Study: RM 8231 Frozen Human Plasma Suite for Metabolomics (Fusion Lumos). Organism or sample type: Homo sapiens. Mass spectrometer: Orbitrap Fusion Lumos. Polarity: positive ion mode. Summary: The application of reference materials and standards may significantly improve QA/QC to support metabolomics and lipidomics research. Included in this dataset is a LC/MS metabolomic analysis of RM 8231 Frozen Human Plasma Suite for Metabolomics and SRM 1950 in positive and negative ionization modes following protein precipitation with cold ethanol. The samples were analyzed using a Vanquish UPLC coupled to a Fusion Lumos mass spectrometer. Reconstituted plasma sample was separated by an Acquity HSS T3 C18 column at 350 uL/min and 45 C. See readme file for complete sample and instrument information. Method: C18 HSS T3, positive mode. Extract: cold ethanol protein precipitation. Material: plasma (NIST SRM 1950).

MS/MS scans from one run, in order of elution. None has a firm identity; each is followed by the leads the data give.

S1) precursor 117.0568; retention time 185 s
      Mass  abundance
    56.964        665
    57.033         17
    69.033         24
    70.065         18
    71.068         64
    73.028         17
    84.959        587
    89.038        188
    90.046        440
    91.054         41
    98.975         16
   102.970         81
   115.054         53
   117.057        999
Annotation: Mass differences fit HCN to 90.046. Small ions: 89.038 C7H5+. Formula: undetermined. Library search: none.

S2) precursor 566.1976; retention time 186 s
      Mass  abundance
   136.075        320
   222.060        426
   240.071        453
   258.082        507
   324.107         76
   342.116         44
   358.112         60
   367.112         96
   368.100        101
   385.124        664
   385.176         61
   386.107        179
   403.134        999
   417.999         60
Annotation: Small ions: 136.075 C8H10NO+. Often a marker: 136.075 (tyrosine immonium); isomers are possible. Formula: undetermined. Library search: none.

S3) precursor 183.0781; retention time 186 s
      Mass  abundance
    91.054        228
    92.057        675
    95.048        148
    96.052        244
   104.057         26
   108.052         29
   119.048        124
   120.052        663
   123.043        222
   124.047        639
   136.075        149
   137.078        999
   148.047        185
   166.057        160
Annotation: Small ions: 95.048 C6H7O+, 91.054 C7H7+. Often a marker: 91.054 (benzyl or tropylium); isomers are possible. Formula: undetermined. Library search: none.

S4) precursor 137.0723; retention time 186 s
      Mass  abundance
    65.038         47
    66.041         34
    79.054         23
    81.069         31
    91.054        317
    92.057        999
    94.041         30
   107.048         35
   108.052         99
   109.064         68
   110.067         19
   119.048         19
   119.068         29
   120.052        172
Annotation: Formula: undetermined. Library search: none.

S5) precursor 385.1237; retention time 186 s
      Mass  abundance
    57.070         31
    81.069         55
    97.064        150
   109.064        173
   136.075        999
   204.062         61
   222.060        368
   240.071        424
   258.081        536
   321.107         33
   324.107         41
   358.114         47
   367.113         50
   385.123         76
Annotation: Tentative formulas, best first: C17H25N2O4S2+, score 0.76. The first would be C17H24N2O4S2 as [M+H]+. If C17H25N2O4S2+: peaks explained: 367.113 C17H23N2O3S2+, 324.107 C16H22NO2S2+, 258.081 C8H20NO4S2+, 240.071 C8H18NO3S2+, 222.060 C8H16NO2S2+, 136.075 C8H10NO+, 109.064 C7H9O+, 97.064 C6H9O+, 81.069 C6H9+. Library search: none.

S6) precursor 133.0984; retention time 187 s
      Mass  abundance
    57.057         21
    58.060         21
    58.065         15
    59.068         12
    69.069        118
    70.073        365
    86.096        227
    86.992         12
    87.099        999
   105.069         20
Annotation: Small ions: 86.096 C5H12N+, 69.069 C5H9+. Often a marker: 86.096 (leucine or isoleucine immonium); isomers are possible. Formula: undetermined. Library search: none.

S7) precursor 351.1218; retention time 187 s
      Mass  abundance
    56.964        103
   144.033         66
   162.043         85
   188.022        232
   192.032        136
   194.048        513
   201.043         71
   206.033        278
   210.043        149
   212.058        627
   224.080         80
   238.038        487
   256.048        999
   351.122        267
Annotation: Reads as metal adduct ion.

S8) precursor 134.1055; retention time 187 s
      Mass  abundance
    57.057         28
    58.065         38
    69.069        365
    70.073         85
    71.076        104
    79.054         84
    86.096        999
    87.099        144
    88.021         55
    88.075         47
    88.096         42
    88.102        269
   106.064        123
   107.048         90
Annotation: Small ions: 86.096 C5H12N+, 69.069 C5H9+. Often a marker: 86.096 (leucine or isoleucine immonium); isomers are possible. Formula: undetermined. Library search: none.

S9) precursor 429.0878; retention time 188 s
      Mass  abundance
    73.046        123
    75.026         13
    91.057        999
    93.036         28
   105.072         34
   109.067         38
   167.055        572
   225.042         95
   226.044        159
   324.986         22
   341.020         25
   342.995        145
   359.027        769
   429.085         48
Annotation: Reads as siloxane background ion.

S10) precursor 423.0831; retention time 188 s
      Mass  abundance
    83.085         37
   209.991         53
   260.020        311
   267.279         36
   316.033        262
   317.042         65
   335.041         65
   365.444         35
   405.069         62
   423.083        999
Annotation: Small ions: 83.085 C6H11+. Tentative formulas, best first: C16H20N2NaO8S+, score 0.11. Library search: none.

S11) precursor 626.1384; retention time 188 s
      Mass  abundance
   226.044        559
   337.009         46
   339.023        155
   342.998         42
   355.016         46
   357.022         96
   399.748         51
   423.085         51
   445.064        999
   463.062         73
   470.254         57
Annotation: Tentative formulas, best first: C28H30NNaO12P+, score 0.14. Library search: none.

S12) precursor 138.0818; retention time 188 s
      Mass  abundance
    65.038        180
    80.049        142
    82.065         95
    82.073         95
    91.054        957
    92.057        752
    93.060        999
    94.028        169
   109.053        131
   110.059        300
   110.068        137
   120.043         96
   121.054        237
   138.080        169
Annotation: Best ion formula, uncertain: C8H10NO+. What was isolated is the M+2 isotope of that ion.

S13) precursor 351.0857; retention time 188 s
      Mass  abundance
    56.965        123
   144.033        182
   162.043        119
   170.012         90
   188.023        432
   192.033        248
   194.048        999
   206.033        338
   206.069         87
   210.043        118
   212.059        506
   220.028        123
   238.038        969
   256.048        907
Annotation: Reads as metal adduct ion.

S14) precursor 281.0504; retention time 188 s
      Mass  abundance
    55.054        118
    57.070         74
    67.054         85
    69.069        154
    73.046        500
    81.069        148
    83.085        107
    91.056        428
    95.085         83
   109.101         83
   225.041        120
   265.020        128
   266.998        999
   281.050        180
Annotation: Reads as siloxane background ion.

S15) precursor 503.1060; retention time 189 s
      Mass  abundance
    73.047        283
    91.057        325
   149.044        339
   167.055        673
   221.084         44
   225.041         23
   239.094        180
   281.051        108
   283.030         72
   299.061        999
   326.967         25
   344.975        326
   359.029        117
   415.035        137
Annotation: Small ions: 167.055 C6H7N4O2+, 149.044 C6H5N4O+. Formula: undetermined. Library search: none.

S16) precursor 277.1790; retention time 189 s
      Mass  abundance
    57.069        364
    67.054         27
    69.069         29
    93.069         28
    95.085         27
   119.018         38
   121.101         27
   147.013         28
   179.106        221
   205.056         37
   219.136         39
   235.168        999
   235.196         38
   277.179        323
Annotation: Tentatively (2,6-ditert-butyl-4-formylphenyl) acetate, CC(=O)Oc1c(C(C)(C)C)cc(C=O)cc1C(C)(C)C or a related isomer (C17H24O3, [M+H]+).
Chance of each structure for C17H24O3 [M+H]+: (2,6-ditert-butyl-4-formylphenyl) acetate, CC(=O)Oc1c(C(C)(C)C)cc(C=O)cc1C(C)(C)C: 29%; (2,4-ditert-butyl-6-formylphenyl) acetate, CC(=O)Oc1c(C=O)cc(C(C)(C)C)cc1C(C)(C)C: 5%; (3,6-ditert-butyl-2-formylphenyl) acetate, CC(=O)Oc1c(C(C)(C)C)ccc(C(C)(C)C)c1C=O: 3%; CC(=O)OC=C1C=C(C(C)(C)C)C(=O)C(C(C)(C)C)=C1: 3%; something else: 60%
Peak formulas, by exact mass: m/z 277.179 precursor; m/z 235.168 C15H23O2+ (loss of C2H2O); m/z 179.106 C11H15O2+ (loss of C6H10O); m/z 57.069 C4H9+

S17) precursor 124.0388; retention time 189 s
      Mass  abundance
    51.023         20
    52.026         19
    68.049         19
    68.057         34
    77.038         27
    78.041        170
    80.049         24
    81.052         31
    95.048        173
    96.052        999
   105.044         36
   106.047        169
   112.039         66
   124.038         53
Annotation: Ion formula C6H6NO2+; adduct and structure open. This scan alone may not settle the call. Much of the strong signal is not assigned to this ion.

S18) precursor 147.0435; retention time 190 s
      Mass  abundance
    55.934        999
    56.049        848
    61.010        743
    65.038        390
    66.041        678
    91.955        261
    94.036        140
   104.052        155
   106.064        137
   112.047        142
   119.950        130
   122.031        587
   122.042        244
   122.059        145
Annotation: Ion formula C9H7O2+; adduct and structure open. This scan alone may not settle the call. Much of the strong signal is not assigned to this ion.

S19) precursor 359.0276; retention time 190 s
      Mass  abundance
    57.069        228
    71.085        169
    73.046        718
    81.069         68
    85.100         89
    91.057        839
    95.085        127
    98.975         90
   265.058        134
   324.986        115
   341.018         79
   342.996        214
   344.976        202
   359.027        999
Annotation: Small ions: 95.085 C7H11+, 85.100 C6H13+, 81.069 C6H9+, 71.085 C5H11+, 57.069 C4H9+. Formula: undetermined. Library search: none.

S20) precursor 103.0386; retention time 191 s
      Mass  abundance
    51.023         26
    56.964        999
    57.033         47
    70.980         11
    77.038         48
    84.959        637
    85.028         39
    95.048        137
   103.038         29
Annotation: Best ion formula, uncertain: C4H7O3+. The call may need more than this one scan. Much of the strong signal is not assigned to this ion.

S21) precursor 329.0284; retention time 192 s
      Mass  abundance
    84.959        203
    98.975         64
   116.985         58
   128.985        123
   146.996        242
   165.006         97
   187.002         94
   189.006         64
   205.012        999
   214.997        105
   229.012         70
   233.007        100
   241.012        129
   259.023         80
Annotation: Probably not a sample metabolite as such: calcium adduct ion, CaC10H13N2O8+.

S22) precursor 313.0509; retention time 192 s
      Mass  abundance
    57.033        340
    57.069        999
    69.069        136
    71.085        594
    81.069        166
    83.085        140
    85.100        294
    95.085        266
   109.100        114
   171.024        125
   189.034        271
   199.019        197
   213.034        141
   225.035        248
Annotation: Best ion formula, uncertain: C12H14ClN4O2S+. The call may need more than this one scan.
Chance of each structure for C12H13ClN4O2S [M+H]+: Cc1cc(C)nc(NS(=O)(=O)c2ccc(N)c(Cl)c2)n1: 28%; something else: 72%
Peak formulas, by exact mass: m/z 225.035 C12H7N3S+•; m/z 213.034 C11H7N3S+•; m/z 189.034 C9H7N3S+•; m/z 109.100 C8H13+; m/z 95.085 C7H11+; m/z 83.085 C6H11+; m/z 81.069 C6H9+; m/z 71.085 C5H11+; m/z 69.069 C5H9+; m/z 57.069 C4H9+; m/z 57.033 C3H5O+

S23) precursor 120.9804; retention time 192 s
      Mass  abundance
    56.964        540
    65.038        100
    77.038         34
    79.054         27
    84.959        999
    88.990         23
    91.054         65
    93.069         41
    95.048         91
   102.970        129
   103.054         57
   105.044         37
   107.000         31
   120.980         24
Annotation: Probably not a sample metabolite as such: calcium adduct ion, CaCH5O4+.

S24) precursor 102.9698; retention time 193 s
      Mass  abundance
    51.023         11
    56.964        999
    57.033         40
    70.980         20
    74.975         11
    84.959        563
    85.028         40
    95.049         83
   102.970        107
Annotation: Probably not a sample metabolite as such: calcium adduct ion, CaCH3O3+.

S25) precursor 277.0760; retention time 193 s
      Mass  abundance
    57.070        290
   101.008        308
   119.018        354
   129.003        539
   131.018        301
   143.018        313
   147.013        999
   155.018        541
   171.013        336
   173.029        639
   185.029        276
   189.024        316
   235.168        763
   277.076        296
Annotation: Mass differences fit C6H10O4 to 131.018. Small ions: 57.070 C4H9+. Formula: undetermined. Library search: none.

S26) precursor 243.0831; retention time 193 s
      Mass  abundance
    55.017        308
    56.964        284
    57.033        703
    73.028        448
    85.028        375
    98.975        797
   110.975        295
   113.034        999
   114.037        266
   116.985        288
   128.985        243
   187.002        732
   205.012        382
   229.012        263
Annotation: Small ions: 113.034 C4H5N2O2+, 85.028 C4H5O2+, 73.028 C3H5O2+, 57.033 C3H5O+, 55.017 C3H3O+. Formula: undetermined. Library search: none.

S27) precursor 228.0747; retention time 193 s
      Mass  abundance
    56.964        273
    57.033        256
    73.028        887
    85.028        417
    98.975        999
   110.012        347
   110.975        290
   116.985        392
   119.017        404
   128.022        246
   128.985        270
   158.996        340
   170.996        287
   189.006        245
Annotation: Probably not a sample metabolite as such: calcium adduct ion, CaC5H18NO6+.

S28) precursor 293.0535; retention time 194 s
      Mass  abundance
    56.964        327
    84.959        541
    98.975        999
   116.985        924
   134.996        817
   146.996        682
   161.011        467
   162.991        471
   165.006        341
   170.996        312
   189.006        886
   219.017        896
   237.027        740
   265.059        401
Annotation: Probably not a sample metabolite as such: calcium adduct ion, CaC9H17O8+.

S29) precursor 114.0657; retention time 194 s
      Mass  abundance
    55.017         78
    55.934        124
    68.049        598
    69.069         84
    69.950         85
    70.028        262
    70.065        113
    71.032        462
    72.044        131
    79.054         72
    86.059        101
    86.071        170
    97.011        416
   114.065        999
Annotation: C4H8N3O+; most likely C4H7N3O as [M+H]+. No structure assigned.
